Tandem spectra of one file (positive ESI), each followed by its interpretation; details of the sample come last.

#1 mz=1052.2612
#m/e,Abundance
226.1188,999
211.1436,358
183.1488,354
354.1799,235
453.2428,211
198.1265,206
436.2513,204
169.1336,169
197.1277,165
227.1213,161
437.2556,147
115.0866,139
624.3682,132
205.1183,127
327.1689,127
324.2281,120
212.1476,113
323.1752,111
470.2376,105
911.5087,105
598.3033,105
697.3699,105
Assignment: Low-mass fragments fit 169.1336 C9H17N2O+, 115.0866 C5H11N2O+. RT = 5.5 min

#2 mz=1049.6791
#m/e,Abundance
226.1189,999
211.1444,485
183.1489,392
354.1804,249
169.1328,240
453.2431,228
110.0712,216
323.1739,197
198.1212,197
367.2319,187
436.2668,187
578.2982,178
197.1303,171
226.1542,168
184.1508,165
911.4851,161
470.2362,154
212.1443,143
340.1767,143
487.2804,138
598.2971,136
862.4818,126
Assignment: Low-mass fragments fit 110.0712 C5H8N3+. Possible markers: 110.0712 (histidine immonium). RT = 5.5 min

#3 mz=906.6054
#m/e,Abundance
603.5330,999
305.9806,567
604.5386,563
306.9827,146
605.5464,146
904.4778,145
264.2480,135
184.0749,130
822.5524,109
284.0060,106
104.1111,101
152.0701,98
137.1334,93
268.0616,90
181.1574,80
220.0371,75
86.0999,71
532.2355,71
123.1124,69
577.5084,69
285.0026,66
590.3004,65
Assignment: Best ion formula, uncertain: C47H89NO13P+. This scan alone may not settle the call. RT = 9.4 min.
Assigned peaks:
137.1334 = C10H17+
152.0701 = C8H10NO2+
184.0749 = C12H10NO+
220.0371 = C7H11NO5P+
603.5330 = C39H71O4+
822.5524 = C42H81NO12P+

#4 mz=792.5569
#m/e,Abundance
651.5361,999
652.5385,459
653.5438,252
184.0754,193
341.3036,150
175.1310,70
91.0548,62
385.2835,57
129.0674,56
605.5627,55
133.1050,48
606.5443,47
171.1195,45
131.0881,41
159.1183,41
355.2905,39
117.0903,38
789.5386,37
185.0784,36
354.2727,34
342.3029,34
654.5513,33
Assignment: Ion formula C45H79NO8P+; adduct and structure open. This scan alone may not settle the call. RT = 9.8 min.
Assigned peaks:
91.0548 = C7H7+
184.0754 = C12H10NO+
606.5443 = C38H72NO4+
651.5361 = C43H71O4+

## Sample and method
Organism or sample type: Homo sapiens
Acquired on: maXis
Sample: material: breast milk; method: positive ESI, C18 RP-UPLC, maXis Impact, 5 uL injection; clinical group: healthy; extract: methanol-water (4:1)
Tags: breast milk, GNPS, SEED CMI
